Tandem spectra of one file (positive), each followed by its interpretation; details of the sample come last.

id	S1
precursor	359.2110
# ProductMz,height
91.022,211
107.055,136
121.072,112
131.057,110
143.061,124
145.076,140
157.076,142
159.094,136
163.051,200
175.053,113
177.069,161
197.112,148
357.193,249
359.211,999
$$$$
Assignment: No annotation. Retention 49 s.

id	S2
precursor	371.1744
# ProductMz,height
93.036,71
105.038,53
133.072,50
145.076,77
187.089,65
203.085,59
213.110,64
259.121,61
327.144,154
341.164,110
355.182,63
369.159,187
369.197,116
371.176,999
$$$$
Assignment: Unknown. Retention 114 s.

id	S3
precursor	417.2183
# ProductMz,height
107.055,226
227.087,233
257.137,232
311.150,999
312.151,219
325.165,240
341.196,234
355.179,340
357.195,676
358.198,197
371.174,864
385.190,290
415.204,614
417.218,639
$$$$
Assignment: No annotation. Retention 184 s.

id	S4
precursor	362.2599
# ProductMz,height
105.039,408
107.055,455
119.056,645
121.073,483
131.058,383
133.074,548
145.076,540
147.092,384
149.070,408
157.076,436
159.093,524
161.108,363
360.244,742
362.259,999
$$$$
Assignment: Not annotated. Retention 224 s.

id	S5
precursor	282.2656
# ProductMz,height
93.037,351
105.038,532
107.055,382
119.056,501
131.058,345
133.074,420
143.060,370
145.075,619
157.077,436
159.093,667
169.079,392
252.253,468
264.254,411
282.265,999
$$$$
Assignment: Mass differences fit H2O to 264.254. Retention 297 s.

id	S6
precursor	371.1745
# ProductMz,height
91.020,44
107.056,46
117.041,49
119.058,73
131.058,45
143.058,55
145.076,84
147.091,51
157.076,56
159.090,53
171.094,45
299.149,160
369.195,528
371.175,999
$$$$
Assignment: Unassigned. Retention 328 s.

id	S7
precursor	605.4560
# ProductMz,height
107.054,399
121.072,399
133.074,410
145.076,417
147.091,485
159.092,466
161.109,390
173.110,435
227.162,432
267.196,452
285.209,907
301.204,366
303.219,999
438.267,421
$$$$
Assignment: Unknown. Retention 339 s.

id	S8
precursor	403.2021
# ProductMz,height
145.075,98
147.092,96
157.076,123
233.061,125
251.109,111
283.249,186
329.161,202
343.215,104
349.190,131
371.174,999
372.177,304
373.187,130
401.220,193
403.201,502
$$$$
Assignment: Mass differences fit CH4O to 371.174. Retention 349 s.

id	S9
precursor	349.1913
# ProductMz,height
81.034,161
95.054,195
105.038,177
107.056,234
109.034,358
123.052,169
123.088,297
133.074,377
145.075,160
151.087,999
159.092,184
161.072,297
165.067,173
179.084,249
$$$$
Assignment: By mass alone: 151.087 C8H11N2O+, 81.034 C5H5O+. Retention 350 s.

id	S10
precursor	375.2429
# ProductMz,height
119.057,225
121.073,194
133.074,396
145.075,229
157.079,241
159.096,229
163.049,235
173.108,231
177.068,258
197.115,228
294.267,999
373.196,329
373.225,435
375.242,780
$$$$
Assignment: Not annotated. Retention 355 s.

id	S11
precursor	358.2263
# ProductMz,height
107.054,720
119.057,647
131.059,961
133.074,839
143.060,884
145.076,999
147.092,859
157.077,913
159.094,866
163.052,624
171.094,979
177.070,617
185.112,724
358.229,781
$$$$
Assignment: By mass alone: 143.060 C9H7N2+. Retention 355 s.

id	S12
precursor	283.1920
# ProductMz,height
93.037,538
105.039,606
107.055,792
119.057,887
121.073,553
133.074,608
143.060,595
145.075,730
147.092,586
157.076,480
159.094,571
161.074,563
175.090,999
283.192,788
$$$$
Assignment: By mass alone: 143.060 C9H7N2+. Retention 405 s.

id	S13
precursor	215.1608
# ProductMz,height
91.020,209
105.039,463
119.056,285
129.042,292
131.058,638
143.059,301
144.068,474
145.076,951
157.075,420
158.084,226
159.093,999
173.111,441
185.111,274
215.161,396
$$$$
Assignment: Not annotated. Retention 412 s.

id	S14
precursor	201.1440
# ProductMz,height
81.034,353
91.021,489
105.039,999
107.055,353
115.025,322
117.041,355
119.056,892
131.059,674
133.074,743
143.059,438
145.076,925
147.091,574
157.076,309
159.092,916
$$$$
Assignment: Unassigned. Retention 413 s.

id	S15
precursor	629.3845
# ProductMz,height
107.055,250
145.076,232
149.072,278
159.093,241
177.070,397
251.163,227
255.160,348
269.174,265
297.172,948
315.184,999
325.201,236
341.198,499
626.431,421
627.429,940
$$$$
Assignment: Unknown. Retention 466 s.

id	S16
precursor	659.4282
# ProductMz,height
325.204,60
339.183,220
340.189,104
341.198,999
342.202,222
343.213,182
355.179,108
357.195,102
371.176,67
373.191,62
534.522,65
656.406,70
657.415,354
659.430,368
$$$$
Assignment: Best ion formula, uncertain: C40H60NaO6+. Retention 476 s.

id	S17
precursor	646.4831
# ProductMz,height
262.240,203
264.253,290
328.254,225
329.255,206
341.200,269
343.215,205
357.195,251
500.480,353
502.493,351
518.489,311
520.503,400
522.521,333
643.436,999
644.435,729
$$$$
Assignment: No confident match or formula. Retention 516 s.

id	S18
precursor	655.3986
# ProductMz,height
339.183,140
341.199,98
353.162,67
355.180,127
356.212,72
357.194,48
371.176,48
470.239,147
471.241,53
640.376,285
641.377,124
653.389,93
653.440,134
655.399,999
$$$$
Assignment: Not annotated. Retention 528 s.

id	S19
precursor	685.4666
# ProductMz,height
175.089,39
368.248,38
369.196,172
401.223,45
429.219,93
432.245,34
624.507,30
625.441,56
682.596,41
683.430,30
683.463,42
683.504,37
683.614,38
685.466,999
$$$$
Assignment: Not annotated. Retention 557 s.

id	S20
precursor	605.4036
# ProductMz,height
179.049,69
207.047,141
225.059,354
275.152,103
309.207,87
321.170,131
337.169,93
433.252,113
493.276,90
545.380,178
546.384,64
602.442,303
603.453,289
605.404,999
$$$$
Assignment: Mass differences fit C2H4O2 to 545.380. Retention 561 s.

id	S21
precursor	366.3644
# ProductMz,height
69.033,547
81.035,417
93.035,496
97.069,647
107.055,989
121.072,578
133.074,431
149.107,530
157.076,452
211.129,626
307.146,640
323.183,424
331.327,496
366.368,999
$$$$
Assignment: Mass differences fit H2O + NH3 to 331.327. By mass alone: 149.107 C9H13N2+. Retention 566 s.

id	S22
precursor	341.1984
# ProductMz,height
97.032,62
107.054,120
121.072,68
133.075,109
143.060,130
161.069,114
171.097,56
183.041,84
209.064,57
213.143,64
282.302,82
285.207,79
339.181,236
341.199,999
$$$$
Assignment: By mass alone: 143.060 C9H7N2+. Retention 577 s.

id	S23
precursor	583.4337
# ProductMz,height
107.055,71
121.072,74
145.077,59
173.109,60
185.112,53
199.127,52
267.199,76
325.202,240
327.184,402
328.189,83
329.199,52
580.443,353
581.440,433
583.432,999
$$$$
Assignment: Unassigned. Retention 588 s.

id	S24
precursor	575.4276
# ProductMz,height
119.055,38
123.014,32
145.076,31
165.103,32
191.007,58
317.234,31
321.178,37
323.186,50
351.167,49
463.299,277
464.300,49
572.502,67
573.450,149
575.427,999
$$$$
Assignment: By mass alone: 165.103 C9H13N2O+. Retention 622 s.

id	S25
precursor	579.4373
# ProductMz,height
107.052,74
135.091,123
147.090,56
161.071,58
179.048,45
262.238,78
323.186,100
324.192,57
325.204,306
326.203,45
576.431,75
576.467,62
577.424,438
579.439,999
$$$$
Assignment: Not annotated. Retention 626 s.

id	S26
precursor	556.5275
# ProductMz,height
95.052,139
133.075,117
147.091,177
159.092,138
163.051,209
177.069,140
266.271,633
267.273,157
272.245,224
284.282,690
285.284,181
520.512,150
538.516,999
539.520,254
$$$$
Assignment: Mass differences fit H2O to 538.516. Retention 628 s.

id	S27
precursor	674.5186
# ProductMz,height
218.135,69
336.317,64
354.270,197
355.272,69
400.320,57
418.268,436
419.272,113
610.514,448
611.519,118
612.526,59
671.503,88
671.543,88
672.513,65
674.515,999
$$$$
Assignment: Not annotated. Retention 633 s.

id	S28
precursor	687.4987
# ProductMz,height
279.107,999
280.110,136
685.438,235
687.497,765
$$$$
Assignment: Ranked ion formulas (unconfirmed): C38H72O8P+ 0.15. Retention 674 s.

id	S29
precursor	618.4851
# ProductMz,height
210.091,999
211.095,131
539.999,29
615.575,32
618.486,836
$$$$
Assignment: Ranked ion formulas (unconfirmed): C36H64N3O5+ 0.26. Retention 694 s.

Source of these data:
Species: Sarcophyton glaucum
MS platform: maXis
Material: soft coral, dried
Setting: marine, 5-30 m depth
Extract: dichloromethane-methanol (1:1)
Method: C18 reverse phase, ESI positive, maXis
Data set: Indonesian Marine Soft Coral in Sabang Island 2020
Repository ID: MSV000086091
